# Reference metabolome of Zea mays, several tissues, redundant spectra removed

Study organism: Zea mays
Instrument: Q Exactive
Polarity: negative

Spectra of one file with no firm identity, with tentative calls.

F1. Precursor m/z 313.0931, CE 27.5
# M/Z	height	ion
59.014	154	C2H3O2-
71.014	366	C3H3O2-
73.029	116	C3H5O2-
85.029	208	C4H5O2-
101.024	172	C4H5O3-
106.043	76
107.050	999	C7H7O-
113.025	110	C5H5O3-
151.040	450	C8H7O3-
161.046	120	C6H9O5-
ID: Tentatively O=C(O)Cc1ccc(OC2OC(CO)C(O)C(O)C2O)cc1 or a related isomer (C14H18O8, [M-H]-). Likely class: Organooxygen compounds.
Structure candidates for C14H18O8 [M-H]-, most likely first: 0.26 O=C(O)Cc1ccc(OC2OC(CO)C(O)C(O)C2O)cc1; 0.74 none of these

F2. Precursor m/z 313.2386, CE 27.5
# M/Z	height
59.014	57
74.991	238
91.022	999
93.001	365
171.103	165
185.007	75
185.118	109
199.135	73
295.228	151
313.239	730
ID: Ion formula probably C18H33O4-. The call may need more than this one scan. Much of the strong signal is not assigned to this ion.

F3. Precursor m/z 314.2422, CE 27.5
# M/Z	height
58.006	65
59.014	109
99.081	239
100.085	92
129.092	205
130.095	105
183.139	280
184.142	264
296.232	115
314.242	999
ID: Precursor loses H2O to 296.232. By mass alone: 99.081 C6H11O-, 59.014 C2H3O2-.

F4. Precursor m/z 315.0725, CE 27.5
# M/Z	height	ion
59.014	46	C2H3O2-
65.040	76	C5H5-
67.019	28
71.014	27
109.029	999	C6H5O2-
135.009	50
153.019	460	C7H5O4-
219.846	66
255.233	66
315.072	191	C13H15O9- (precursor)
ID: Tentatively 2,3-dihydroxybenzoic acid 3-O-glucoside, O=C(O)c1cccc(OC2OC(CO)C(O)C(O)C2O)c1O or a related isomer (C13H16O9, [M-H]-). Likely class: Organooxygen compounds.
Structure candidates for C13H16O9 [M-H]-, most likely first: 0.18 2,3-dihydroxybenzoic acid 3-O-glucoside, O=C(O)c1cccc(OC2OC(CO)C(O)C(O)C2O)c1O; 0.09 Protocatechuic acid 3-glucoside, O=C(O)c1ccc(O)c(OC2OC(CO)C(O)C(O)C2O)c1; 0.06 Protocatechuic acid 4-O-beta-glucoside, O=C(O)c1ccc(OC2OC(CO)C(O)C(O)C2O)c(O)c1; 0.67 none of these

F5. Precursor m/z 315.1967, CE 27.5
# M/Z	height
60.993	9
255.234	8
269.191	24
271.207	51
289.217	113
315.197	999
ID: Composition C20H27O3-; not identified further.

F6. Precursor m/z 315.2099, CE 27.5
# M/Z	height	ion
55.933	60
55.938	59
59.014	171	C2H3O2-
70.045	60
72.063	65
116.929	367
117.990	67
255.233	999	C16H31O2- loss of C2HCl
279.232	141	C18H31O2- loss of HCl
300.255	71
ID: Ion formula probably C18H32ClO2-.
Structure candidates for C18H33ClO2 [M-H]-, most likely first: 0.07 12-chlorooctadec-9-enoic acid, CCCCCCC(Cl)CC=CCCCCCCCC(=O)O; 0.05 18-chlorooctadec-9-enoic acid, O=C(O)CCCCCCCC=CCCCCCCCCCl; 0.03 2-chlorooctadec-9-enoic acid, CCCCCCCCC=CCCCCCCC(Cl)C(=O)O; 0.85 none of these

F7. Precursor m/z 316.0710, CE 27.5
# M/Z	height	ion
59.014	21
78.959	99
88.040	49	C3H6NO2-
96.960	999	HO4S-
96.969	173
146.082	27
218.104	65	C9H16NO5- loss of H2O4S
255.233	26
ID: [M-H]- of C9H19NO9S; best candidate, uncertain: O=S(=O)(O)OC(CO)C(O)CN1CC(O)C(O)C1CO.

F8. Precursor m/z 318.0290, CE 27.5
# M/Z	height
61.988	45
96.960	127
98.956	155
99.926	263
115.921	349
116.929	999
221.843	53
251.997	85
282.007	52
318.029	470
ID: Likely inorganic or metal-containing ion.

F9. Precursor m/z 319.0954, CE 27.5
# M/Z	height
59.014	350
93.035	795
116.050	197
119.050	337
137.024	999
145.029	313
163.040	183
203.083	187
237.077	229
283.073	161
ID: Precursor loses 2 H2O to 283.073. By mass alone: 116.050 C8H6N-, 93.035 C6H5O-, 59.014 C2H3O2-.

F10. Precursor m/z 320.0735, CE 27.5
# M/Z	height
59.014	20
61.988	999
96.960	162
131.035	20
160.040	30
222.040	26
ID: Candidate ion formulas, none certain: C10H14N3O9- (score 0.89, explains 73%).

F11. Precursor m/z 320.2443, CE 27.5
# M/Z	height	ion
59.014	999	C2H3O2-
61.988	30
130.087	54	C6H12NO2-
ID: Ion C16H34NO5-, likely [M-H]- of C16H35NO5; structure open.
Structure candidates for C16H35NO5 [M-H]-, most likely first: 0.23 6-(decylamino)hexane-1,2,3,4,5-pentol, CCCCCCCCCCNCC(O)C(O)C(O)C(O)CO; 0.77 none of these

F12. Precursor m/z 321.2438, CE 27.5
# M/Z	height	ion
59.014	999	C2H3O2-
61.988	21
92.117	25
96.960	443
141.017	63
275.202	28
321.244	567	C20H33O3- (precursor)
ID: Ion formula probably C20H33O3-.

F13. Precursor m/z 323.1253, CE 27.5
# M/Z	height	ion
59.014	523	C2H3O2-
71.014	98	C3H3O2-
89.024	92	C3H5O3-
101.025	44	C4H5O3-
160.064	268	C9H8N2O-•
161.072	867	C9H9N2O-
175.088	594	C10H11N2O-
189.067	999	C10H9N2O2- (piece *n1c(=O)c(=O)[nH]c2cc(C)c(C)cc21)
203.083	329	C11H11N2O2- (piece *Cn1c(=O)c(=O)[nH]c2cc(C)c(C)cc21)
323.125	326	C15H19N2O6- (precursor)
ID: Likely Quinoxalinedione + 2Methyl +, Cc1cc2[nH]c(=O)c(=O)n(CC(O)C(O)C(O)CO)c2cc1C (C15H20N2O6, [M-H]-). Likely class: Diazanaphthalenes.
Structure candidates for C15H20N2O6 [M-H]-, most likely first: 0.83 Quinoxalinedione + 2Methyl +, Cc1cc2[nH]c(=O)c(=O)n(CC(O)C(O)C(O)CO)c2cc1C; 0.17 none of these

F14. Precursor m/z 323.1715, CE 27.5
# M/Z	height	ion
59.014	999	C2H3O2-
71.014	22
263.150	39
ID: Ion C14H27O8-, likely [M+CH3COO]- of C12H24O6; structure open.

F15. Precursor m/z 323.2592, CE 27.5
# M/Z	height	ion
57.035	9
59.014	29	C2H3O2-
113.097	12
199.134	114	C11H19O3-
223.171	129	C14H23O2-
305.249	329	C20H33O2- loss of H2O
323.259	999	C20H35O3- (precursor)
ID: Tentatively the lipid FA 20:2;O (C20H36O3, [M-H]-).

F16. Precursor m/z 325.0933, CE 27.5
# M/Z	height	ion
59.014	84	C2H3O2-
71.014	31
89.024	33
117.035	282	C8H5O-
119.050	49	C8H7O-
145.030	999	C9H5O2-
163.040	51	C9H7O3-
187.041	22
325.093	64	C15H17O8- (precursor)
ID: Tentatively O=C(C=Cc1ccc(O)cc1)OC1C(O)OC(CO)C(O)C1O or a related isomer (C15H18O8, [M-H]-). Likely class: Cinnamic acids and derivatives.
Structure candidates for C15H18O8 [M-H]-, most likely first: 0.22 O=C(C=Cc1ccc(O)cc1)OC1C(O)OC(CO)C(O)C1O; 0.03 O=C(C=Cc1ccc(O)cc1)OC1C(CO)OC(O)C(O)C1O; 0.75 none of these

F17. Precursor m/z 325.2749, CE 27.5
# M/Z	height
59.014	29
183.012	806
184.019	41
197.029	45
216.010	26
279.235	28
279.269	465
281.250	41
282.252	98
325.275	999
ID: Composition C20H37O3-; not identified further.

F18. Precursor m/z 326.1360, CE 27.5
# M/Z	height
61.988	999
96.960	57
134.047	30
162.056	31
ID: Ion formula probably C14H20N3O6-.

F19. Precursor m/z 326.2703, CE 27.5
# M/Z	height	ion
88.040	999	C3H6NO2-
116.928	20
228.205	23
326.270	360	C19H36NO3- (precursor)
ID: Tentatively Ala-C16:0, CCCCCCCCCCCCCCCC(=O)NC(C)C(=O)O or a related isomer (C19H37NO3, [M-H]-). Likely class: Carboxylic acids and derivatives.
Structure candidates for C19H37NO3 [M-H]-, most likely first: 0.56 Ala-C16:0, CCCCCCCCCCCCCCCC(=O)NC(C)C(=O)O; 0.11 2-[hexadecanoyl(methyl)amino]acetic acid, CCCCCCCCCCCCCCCC(=O)N(C)CC(=O)O; 0.33 none of these

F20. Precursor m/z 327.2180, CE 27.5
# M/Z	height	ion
59.014	59	C2H3O2-
97.066	34	C6H9O-
111.082	158	C7H11O-
169.123	68	C10H17O2-
171.103	55	C9H15O3-
197.119	550	C11H17O3-
199.134	70	C11H19O3-
211.134	37	C12H19O3-
291.197	43	C18H27O3- loss of 2 H2O
327.218	999	C18H31O5- (precursor)
ID: Ion C18H31O5-, likely [M-H]- of C18H32O5; structure open. Likely class: Fatty Acyls.

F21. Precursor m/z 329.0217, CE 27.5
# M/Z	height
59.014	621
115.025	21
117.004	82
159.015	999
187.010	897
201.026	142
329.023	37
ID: Candidate ion formulas, none certain: C13H8F3N2O3S- (score 0.81, explains 100%). If right, neutral C13H9F3N2O3S, [M-H]-. By mass alone: 59.014 C2H3O2-.

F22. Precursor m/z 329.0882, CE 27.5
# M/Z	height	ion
59.014	999	C2H3O2-
71.014	496	C3H3O2-
85.029	119	C4H5O2-
89.024	394	C3H5O3-
101.024	239	C4H5O3-
113.025	154	C5H5O3-
123.046	143	C7H7O2-
167.035	579	C8H7O4-
209.046	308	C10H9O5-
329.088	892	C14H17O9- (precursor)
ID: Tentatively COc1cc(C(=O)OCC2OC(O)C(O)C(O)C2O)ccc1O or a related isomer (C14H18O9, [M-H]-).
Structure candidates for C14H18O9 [M-H]-, most likely first: 0.32 COc1cc(C(=O)OCC2OC(O)C(O)C(O)C2O)ccc1O; 0.68 none of these

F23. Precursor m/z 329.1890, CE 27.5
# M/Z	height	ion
59.014	200	C2H3O2-
97.096	101
152.997	135
221.155	185	C14H21O2-
236.105	126
279.235	150
293.182	153
293.212	999	C18H29O3- loss of HCl
ID: Ion formula probably C18H30ClO3-.

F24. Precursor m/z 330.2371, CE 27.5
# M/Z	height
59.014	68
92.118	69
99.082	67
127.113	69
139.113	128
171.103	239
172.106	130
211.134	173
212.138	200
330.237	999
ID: By mass alone: 127.113 C8H15O-, 99.082 C6H11O-, 59.014 C2H3O2-.

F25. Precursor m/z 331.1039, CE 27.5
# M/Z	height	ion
96.960	40
110.001	63
125.024	51	C6H5O3-
137.996	86
153.019	999	C7H5O4-
167.034	66	C8H7O4-
168.043	377	C8H8O4-•
169.050	42	C8H9O4-
331.102	26	C14H19O9- (precursor)
ID: Tentatively Koaburaside, COc1cc(OC2OC(CO)C(O)C(O)C2O)cc(OC)c1O or a related isomer (C14H20O9, [M-H]-). Likely class: Organooxygen compounds.
Structure candidates for C14H20O9 [M-H]-, most likely first: 0.41 Koaburaside, COc1cc(OC2OC(CO)C(O)C(O)C2O)cc(OC)c1O; 0.07 Leonuriside A, COc1cc(O)cc(OC)c1OC1OC(CO)C(O)C(O)C1O; 0.52 none of these

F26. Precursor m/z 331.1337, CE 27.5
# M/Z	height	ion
74.025	520	C2H4NO2-
125.072	53	C6H9N2O-
166.123	99	C10H16NO-
180.139	62	C11H18NO-
196.135	145	C11H18NO2-
235.145	57	C13H19N2O2- loss of CH4O3S
253.156	670	C13H21N2O3- loss of CH2O2S
285.145	78	C13H21N2O5- loss of CH2S
297.146	999	C14H21N2O5- loss of H2S
331.133	330	C14H23N2O5S- (precursor)
ID: Ion C14H23N2O5S-, likely [M-H]- of C14H24N2O5S; structure open. Likely class: Carboxylic acids and derivatives.

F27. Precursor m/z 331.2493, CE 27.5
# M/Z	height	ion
125.097	16	C8H13O-
127.113	78	C8H15O-
155.108	27	C9H15O2-
157.123	48	C9H17O2-
171.102	26	C9H15O3-
201.114	17	C10H17O4-
295.229	17
313.239	85	C18H33O4- loss of H2O
329.233	56
331.249	999	C18H35O5- (precursor)
ID: Ion C18H35O5-, likely [M-H]- of C18H36O5; structure open. Likely class: Fatty Acyls.
Structure candidates for C18H36O5 [M-H]-, most likely first: 0.30 Isophloionolic acid, O=C(O)CCCCCCCC(O)C(O)CCCCCCCCO; 0.19 9,10,11-trihydroxyoctadecanoic acid, CCCCCCCC(O)C(O)C(O)CCCCCCCC(=O)O; 0.03 9,10,13-trihydroxystearic acid, CCCCCC(O)CCC(O)C(O)CCCCCCCC(=O)O; 0.48 none of these

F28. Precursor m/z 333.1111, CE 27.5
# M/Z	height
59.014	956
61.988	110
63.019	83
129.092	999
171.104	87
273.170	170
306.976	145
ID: By mass alone: 129.092 C7H13O2-, 59.014 C2H3O2-.

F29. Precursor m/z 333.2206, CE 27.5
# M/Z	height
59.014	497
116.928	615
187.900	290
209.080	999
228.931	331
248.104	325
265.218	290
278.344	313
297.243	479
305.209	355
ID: Precursor loses HCl to 297.243. By mass alone: 59.014 C2H3O2-.

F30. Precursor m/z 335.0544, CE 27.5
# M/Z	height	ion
59.014	122	C2H3O2-
71.014	40	C3H3O2-
82.954	36
89.024	23
93.035	705	C6H5O-
96.960	41
115.921	30
125.035	26
137.024	999	C7H5O3-
299.078	32
ID: Ion formula probably C13H16ClO8-.

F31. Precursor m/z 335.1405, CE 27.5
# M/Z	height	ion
134.037	146	C8H6O2-•
135.045	132	C8H7O2-
147.045	96	C9H7O2-
148.053	999	C9H8O2-•
149.061	92	C9H9O2-
159.093	83	C10H11N2-
178.051	199	C9H8NO3-
190.051	265	C10H8NO3-
320.117	117	C19H16N2O3-•
335.141	585	C20H19N2O3- (precursor)
ID: [M-H]- of C20H20N2O3; best candidate, uncertain: COc1cc(C=CC(=O)NCCc2c[nH]c3ccccc23)ccc1O. Likely class: Phenols.
Structure candidates for C20H20N2O3 [M-H]-, most likely first: 0.67 COc1cc(C=CC(=O)NCCc2c[nH]c3ccccc23)ccc1O; 0.03 COc1cc(C=CC(=O)NCCc2cc3ccccc3[nH]2)ccc1O; 0.30 none of these

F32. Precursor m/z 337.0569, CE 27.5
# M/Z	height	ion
59.014	266	C2H3O2-
72.993	43	C2HO3-
82.954	77
83.014	43	C4H3O2-
85.030	177	C4H5O2-
111.009	999	C5H3O3-
119.050	51	C8H7O-
154.999	121
163.040	46	C9H7O3-
173.009	194	C6H5O6-
ID: Tentatively O=C(O)CC(C(=O)O)C(OC(=O)C=Cc1ccc(O)cc1)C(=O)O or a related isomer (C15H14O9, [M-H]-). Likely class: Carboxylic acids and derivatives.
Structure candidates for C15H14O9 [M-H]-, most likely first: 0.34 O=C(O)CC(C(=O)O)C(OC(=O)C=Cc1ccc(O)cc1)C(=O)O; 0.04 O=C(O)CC(CC(=O)O)(OC(=O)C=Cc1ccc(O)cc1)C(=O)O (in silico); 0.62 none of these

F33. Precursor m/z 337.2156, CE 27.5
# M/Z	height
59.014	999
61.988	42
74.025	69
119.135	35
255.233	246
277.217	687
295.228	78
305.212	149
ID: By mass alone: 74.025 C2H4NO2-, 59.014 C2H3O2-.

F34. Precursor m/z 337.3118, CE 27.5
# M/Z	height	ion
59.014	85	C2H3O2-
60.045	7
79.952	8
96.960	10
105.143	8
254.242	8
255.233	341	C16H31O2- loss of C6H10
256.234	14
337.312	999	C22H41O2- (precursor)
ID: Ion formula probably C22H41O2-.
